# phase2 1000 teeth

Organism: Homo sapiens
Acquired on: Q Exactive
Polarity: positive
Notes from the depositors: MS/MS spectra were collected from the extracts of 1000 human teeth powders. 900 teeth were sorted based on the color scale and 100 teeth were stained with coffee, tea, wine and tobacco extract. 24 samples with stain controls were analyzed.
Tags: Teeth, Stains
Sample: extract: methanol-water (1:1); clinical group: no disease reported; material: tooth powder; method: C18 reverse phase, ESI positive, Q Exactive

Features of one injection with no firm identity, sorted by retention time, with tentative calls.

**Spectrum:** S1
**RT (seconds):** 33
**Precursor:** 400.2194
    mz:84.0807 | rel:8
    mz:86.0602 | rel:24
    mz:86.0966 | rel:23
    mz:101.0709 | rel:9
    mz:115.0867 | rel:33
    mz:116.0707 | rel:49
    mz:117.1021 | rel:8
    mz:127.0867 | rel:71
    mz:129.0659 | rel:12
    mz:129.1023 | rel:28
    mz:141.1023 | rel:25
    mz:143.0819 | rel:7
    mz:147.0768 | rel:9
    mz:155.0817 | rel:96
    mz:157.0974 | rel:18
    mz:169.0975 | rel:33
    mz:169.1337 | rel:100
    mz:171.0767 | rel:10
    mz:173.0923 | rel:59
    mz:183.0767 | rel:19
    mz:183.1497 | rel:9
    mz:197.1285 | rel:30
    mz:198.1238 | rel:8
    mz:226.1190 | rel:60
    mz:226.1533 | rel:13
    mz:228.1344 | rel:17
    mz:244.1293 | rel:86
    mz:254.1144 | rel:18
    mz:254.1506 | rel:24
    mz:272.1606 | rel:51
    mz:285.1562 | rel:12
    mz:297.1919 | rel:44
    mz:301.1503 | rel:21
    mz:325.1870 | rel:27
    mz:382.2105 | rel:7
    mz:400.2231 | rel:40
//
Losses from the precursor: C2H5NO2 to 325.1870. Fragments with one fitting formula: 173.0923 C7H13N2O3+, 171.0767 C7H11N2O3+, 169.1337 C9H17N2O+, 169.0975 C8H13N2O2+, 157.0974 C7H13N2O2+, 155.0817 C7H11N2O2+, 147.0768 C5H11N2O3+, 143.0819 C6H11N2O2+, 141.1023 C7H13N2O+, 129.1023 C6H13N2O+, 129.0659 C5H9N2O2+, 127.0867 C6H11N2O+, 117.1021 C5H13N2O+, 116.0707 C5H10NO2+, 115.0867 C5H11N2O+, 101.0709 C4H9N2O+, 86.0966 C5H12N+, 86.0602 C4H8NO+, 84.0807 C5H10N+. Commonly read as 86.0966 (leucine or isoleucine immonium), though other structures fit. Ranked ion formulas (unconfirmed): C17H30N5O6+ (score 0.40, explains 100%). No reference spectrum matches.

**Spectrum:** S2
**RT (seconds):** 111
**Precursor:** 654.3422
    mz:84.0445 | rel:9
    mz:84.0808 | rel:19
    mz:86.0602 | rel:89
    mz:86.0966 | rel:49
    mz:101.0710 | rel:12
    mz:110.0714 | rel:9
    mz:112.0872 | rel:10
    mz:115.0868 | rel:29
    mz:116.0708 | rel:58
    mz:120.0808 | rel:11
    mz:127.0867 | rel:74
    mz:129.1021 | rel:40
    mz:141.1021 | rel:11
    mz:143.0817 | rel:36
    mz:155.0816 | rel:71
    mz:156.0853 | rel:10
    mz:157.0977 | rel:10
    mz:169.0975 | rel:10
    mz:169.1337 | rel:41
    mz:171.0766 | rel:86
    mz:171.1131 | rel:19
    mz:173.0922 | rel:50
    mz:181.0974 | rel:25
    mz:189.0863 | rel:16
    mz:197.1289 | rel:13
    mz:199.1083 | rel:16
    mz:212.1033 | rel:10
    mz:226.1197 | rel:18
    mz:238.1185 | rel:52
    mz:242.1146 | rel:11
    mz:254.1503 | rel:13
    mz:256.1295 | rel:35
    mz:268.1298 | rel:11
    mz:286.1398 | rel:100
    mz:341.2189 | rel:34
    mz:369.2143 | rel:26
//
Fragments with one fitting formula: 173.0922 C7H13N2O3+, 171.1131 C8H15N2O2+, 171.0766 C7H11N2O3+, 169.1337 C9H17N2O+, 169.0975 C8H13N2O2+, 155.0816 C7H11N2O2+, 143.0817 C6H11N2O2+, 127.0867 C6H11N2O+, 120.0808 C8H10N+, 116.0708 C5H10NO2+, 115.0868 C5H11N2O+, 101.0710 C4H9N2O+, 86.0966 C5H12N+, 86.0602 C4H8NO+, 84.0808 C5H10N+, 84.0445 C4H6NO+. Commonly read as 86.0966 (leucine or isoleucine immonium), 84.0808 (lysine or pipecolate immonium), though other structures fit. No formula scored well. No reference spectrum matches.

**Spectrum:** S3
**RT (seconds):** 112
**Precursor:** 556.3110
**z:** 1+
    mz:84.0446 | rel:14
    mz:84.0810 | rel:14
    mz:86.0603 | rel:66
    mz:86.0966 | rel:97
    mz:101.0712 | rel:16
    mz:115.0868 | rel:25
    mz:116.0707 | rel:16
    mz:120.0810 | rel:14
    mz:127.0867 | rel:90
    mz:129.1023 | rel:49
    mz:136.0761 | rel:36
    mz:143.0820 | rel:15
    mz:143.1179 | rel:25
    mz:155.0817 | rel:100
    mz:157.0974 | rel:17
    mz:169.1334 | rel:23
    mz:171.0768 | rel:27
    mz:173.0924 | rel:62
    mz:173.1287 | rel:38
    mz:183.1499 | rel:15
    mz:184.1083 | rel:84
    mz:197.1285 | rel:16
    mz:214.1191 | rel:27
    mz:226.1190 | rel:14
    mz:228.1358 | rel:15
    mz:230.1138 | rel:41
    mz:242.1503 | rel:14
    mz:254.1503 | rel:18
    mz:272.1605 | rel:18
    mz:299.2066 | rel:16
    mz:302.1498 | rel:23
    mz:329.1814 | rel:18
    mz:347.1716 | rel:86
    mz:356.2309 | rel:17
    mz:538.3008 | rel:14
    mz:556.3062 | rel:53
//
Losses from the precursor: H2O to 538.3008. Fragments with one fitting formula: 173.1287 C8H17N2O2+, 157.0974 C7H13N2O2+, 155.0817 C7H11N2O2+, 143.1179 C7H15N2O+, 136.0761 C8H10NO+, 129.1023 C6H13N2O+, 127.0867 C6H11N2O+, 120.0810 C8H10N+, 116.0707 C5H10NO2+, 115.0868 C5H11N2O+, 101.0712 C4H9N2O+, 86.0966 C5H12N+, 86.0603 C4H8NO+, 84.0810 C5H10N+, 84.0446 C4H6NO+. Commonly read as 136.0761 (tyrosine immonium), 86.0966 (leucine or isoleucine immonium), though other structures fit. No formula scored well. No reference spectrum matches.

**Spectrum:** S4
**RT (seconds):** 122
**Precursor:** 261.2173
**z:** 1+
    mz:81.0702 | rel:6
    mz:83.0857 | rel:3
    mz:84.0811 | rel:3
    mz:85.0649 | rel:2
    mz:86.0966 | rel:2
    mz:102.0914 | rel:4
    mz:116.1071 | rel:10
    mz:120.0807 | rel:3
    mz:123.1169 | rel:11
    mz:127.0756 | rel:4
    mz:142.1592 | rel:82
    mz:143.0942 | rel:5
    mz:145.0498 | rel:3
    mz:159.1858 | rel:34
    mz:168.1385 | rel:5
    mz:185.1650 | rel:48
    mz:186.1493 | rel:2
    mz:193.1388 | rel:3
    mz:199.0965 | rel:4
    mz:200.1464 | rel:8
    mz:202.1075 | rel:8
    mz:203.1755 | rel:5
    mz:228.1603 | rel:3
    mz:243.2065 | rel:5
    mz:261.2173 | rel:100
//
Likely formula C13H28N2O3 ([M+H]+, ion C13H29N2O3+). Estimated probability 0.89.
Assigned peaks: 261.2173 precursor | 243.2065 C13H27N2O2+ | 203.1755 C10H23N2O2+ | 185.1650 C10H21N2O+ | 168.1385 C10H18NO+ | 159.1858 C9H23N2+ | 142.1592 C9H20N+ | 127.0756 C7H11O2+ | 123.1169 C9H15+ | 116.1071 C6H14NO+ | 102.0914 C5H12NO+ | 84.0811 C5H10N+ | 81.0702 C6H9+

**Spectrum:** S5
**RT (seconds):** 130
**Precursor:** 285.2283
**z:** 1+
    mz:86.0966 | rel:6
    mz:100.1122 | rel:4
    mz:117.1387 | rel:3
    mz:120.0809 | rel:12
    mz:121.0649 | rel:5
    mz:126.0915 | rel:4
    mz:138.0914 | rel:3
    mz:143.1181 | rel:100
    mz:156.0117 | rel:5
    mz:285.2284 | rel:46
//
Ion formula probably C14H29N4O2+. Estimated probability 0.80.
Assigned peaks: 285.2284 precursor | 143.1181 C7H15N2O+ | 121.0649 C8H9O+ | 120.0809 C8H10N+ | 100.1122 C6H14N+ | 86.0966 C5H12N+

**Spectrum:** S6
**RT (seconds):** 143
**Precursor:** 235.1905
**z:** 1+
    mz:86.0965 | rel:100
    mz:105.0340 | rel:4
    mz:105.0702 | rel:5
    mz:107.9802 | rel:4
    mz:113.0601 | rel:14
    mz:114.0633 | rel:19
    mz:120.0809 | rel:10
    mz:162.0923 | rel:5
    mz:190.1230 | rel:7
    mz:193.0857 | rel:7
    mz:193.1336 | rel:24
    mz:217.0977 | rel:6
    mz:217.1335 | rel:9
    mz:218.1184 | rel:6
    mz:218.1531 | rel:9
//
Fragments with one fitting formula: 120.0809 C8H10N+, 86.0965 C5H12N+. Commonly read as 86.0965 (leucine or isoleucine immonium), though other structures fit. No formula scored well. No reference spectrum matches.

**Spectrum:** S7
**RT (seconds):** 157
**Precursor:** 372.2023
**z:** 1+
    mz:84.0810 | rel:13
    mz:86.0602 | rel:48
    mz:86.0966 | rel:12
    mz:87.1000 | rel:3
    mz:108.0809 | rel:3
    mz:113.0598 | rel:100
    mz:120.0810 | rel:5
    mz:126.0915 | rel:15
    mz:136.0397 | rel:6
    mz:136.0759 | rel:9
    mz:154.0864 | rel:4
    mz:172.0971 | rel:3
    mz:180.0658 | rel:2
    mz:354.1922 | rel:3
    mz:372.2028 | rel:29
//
Ranked ion formulas (unconfirmed): C18H30NO7+ (score 0.67, explains 92%). Under C18H30NO7+: peaks explained: 136.0759 C8H10NO+, 136.0397 C7H6NO2+, 126.0915 C7H12NO+, 120.0810 C8H10N+, 113.0598 C6H9O2+, 86.0966 C5H12N+, 86.0602 C4H8NO+, 84.0810 C5H10N+. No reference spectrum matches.

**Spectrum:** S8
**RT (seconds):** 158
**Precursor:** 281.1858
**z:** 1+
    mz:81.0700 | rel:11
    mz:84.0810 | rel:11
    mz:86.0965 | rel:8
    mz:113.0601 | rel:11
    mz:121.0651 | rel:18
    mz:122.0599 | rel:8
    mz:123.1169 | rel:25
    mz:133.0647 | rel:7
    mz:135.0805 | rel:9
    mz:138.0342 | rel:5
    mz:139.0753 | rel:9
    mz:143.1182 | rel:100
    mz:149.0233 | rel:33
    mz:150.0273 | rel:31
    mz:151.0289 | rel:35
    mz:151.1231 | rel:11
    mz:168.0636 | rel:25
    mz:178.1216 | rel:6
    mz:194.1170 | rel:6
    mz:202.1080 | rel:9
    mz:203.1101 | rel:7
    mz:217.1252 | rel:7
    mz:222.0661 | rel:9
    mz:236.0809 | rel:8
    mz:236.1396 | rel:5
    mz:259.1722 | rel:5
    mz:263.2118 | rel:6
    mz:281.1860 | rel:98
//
Likely formula C15H24N2O3 ([M+H]+, ion C15H25N2O3+). Estimated probability 0.76.
Assigned peaks: 281.1860 precursor | 194.1170 C11H16NO2+ | 151.1231 C9H15N2+ | 149.0233 C8H5O3+ | 143.1182 C7H15N2O+ | 139.0753 C8H11O2+ | 135.0805 C9H11O+ | 133.0647 C9H9O+ | 123.1169 C9H15+ | 122.0599 C7H8NO+ | 121.0651 C8H9O+ | 113.0601 C6H9O2+ | 86.0965 C5H12N+ | 84.0810 C5H10N+ | 81.0700 C6H9+

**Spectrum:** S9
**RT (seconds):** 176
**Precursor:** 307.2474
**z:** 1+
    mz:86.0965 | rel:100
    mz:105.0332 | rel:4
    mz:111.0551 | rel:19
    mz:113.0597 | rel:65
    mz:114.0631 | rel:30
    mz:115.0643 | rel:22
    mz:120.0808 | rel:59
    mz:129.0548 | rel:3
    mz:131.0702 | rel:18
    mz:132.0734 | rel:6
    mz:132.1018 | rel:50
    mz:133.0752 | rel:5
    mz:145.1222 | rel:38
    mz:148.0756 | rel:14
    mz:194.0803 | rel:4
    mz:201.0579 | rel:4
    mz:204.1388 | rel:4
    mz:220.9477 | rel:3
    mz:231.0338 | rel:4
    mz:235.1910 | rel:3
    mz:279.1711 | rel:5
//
Fragments with one fitting formula: 120.0808 C8H10N+, 111.0551 C5H7N2O+, 86.0965 C5H12N+. Commonly read as 120.0808 (phenylalanine immonium), 86.0965 (leucine or isoleucine immonium), though other structures fit. No formula scored well. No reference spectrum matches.

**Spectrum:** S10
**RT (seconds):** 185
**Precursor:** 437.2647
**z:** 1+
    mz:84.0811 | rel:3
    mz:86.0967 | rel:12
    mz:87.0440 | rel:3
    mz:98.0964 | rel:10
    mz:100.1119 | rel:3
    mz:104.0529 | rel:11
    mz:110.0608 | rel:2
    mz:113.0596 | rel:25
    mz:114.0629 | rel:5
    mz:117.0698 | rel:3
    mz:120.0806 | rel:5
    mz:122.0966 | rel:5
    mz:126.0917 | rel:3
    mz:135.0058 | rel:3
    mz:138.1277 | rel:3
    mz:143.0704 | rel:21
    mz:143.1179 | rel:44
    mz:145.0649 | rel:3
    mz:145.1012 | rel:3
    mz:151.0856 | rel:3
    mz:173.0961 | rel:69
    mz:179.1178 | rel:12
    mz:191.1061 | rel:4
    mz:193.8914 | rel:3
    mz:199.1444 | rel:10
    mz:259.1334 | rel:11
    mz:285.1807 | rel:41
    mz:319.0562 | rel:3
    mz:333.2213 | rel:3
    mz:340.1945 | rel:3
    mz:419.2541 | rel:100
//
Ion formula probably C23H37N2O6+. Estimated probability 0.84.
Assigned peaks: 419.2541 C23H35N2O5+ | 285.1807 C14H25N2O4+ | 259.1334 C16H19O3+ | 199.1444 C10H19N2O2+ | 179.1178 C10H15N2O+ | 173.0961 C12H13O+ | 143.1179 C7H15N2O+ | 143.0704 C7H11O3+ | 122.0966 C8H12N+ | 120.0806 C8H10N+ | 113.0596 C6H9O2+ | 98.0964 C6H12N+ | 86.0967 C5H12N+

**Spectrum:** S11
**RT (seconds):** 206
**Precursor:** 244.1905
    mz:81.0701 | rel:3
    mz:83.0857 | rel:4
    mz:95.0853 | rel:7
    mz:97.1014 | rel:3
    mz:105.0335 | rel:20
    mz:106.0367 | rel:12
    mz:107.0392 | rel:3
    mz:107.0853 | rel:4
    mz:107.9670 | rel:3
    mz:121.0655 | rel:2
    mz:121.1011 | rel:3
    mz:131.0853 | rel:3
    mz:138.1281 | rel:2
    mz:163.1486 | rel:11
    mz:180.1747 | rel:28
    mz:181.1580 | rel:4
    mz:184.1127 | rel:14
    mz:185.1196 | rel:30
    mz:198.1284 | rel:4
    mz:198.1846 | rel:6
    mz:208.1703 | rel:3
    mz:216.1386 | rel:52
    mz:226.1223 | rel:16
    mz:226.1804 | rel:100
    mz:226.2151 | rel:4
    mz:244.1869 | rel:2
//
[M+H]+ of C13H25NO3; a weak lead is N-Undecanoylglycine, CCCCCCCCCCC(=O)NCC(=O)O or something close to it. Class: Carboxylic acids and derivatives. Estimated probability 0.52.
Possible structures for C13H25NO3 [M+H]+ (probability): N-Undecanoylglycine, CCCCCCCCCCC(=O)NCC(=O)O 0.52 | none of these 0.48
Assigned peaks: 226.1804 C13H24NO2+ | 198.1846 C12H24NO+ | 180.1747 C12H22N+ | 163.1486 C12H19+ | 105.0335 C7H5O+ | 95.0853 C7H11+

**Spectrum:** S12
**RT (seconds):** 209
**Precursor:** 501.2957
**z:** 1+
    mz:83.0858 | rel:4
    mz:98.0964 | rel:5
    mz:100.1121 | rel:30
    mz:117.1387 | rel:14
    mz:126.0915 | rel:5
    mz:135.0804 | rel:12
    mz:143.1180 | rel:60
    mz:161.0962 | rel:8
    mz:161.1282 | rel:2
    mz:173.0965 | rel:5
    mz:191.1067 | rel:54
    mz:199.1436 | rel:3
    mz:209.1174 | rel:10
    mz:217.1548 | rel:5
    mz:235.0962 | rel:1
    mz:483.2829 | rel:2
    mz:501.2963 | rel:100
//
Ranked ion formulas (unconfirmed): C28H41N2O6+ (score 0.77, explains 98%). The first would be C28H40N2O6 as [M+H]+. Under C28H41N2O6+: fragment formulas: 217.1548 C10H21N2O3+, 209.1174 C12H17O3+, 199.1436 C10H19N2O2+, 191.1067 C12H15O2+, 173.0965 C12H13O+, 161.0962 C11H13O+, 143.1180 C7H15N2O+, 135.0804 C9H11O+, 126.0915 C7H12NO+, 117.1387 C6H17N2+, 100.1121 C6H14N+, 98.0964 C6H12N+, 83.0858 C6H11+. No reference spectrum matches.

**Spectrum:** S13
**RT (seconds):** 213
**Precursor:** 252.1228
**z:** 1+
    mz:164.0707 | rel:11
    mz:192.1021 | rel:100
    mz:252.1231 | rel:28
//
Likely formula C13H17NO4 ([M+H]+, ion C13H18NO4+). Estimated probability 0.89.
Assigned peaks: 252.1231 precursor | 192.1021 C11H14NO2+ | 164.0707 C9H10NO2+

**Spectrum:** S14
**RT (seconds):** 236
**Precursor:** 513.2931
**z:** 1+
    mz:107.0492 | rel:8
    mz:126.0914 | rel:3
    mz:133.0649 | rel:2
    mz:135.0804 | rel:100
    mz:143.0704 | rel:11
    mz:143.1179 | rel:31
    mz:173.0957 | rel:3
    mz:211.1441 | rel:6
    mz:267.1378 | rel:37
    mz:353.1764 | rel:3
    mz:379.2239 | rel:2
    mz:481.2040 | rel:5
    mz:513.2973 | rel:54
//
Likely formula C29H40N2O6 ([M+H]+, ion C29H41N2O6+). Class: Benzene and substituted derivatives. Estimated probability 0.76.
Assigned peaks: 513.2973 precursor | 267.1378 C18H19O2+ | 211.1441 C11H19N2O2+ | 143.1179 C7H15N2O+ | 143.0704 C7H11O3+ | 135.0804 C9H11O+ | 107.0492 C7H7O+

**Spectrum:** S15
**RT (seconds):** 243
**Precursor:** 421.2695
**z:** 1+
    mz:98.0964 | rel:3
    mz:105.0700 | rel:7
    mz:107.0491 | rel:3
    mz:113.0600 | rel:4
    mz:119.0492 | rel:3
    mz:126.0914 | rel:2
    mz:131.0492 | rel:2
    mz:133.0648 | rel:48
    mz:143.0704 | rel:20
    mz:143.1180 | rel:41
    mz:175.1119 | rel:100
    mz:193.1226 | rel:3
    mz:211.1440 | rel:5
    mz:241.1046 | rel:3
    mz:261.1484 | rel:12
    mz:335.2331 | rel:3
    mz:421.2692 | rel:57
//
Ranked ion formulas (unconfirmed): C23H37N2O5+ (score 0.85, explains 97%). The first would be C23H36N2O5 as [M+H]+. Under C23H37N2O5+: fragments: 261.1484 C16H21O3+, 211.1440 C11H19N2O2+, 175.1119 C12H15O+, 143.1180 C7H15N2O+, 143.0704 C7H11O3+, 133.0648 C9H9O+, 113.0600 C6H9O2+, 105.0700 C8H9+. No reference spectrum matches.

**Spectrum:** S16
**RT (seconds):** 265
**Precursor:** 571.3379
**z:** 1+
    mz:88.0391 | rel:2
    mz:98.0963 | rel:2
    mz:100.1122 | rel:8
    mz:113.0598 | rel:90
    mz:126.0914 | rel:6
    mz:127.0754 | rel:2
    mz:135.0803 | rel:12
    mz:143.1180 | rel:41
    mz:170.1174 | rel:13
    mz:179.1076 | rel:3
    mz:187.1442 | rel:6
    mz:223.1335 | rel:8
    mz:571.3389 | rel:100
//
Fragments with one fitting formula: 143.1180 C7H15N2O+, 126.0914 C7H12NO+, 113.0598 C6H9O2+, 100.1122 C6H14N+. Ranked ion formulas (unconfirmed): C32H47N2O7+ (score 0.41, explains 88%). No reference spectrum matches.
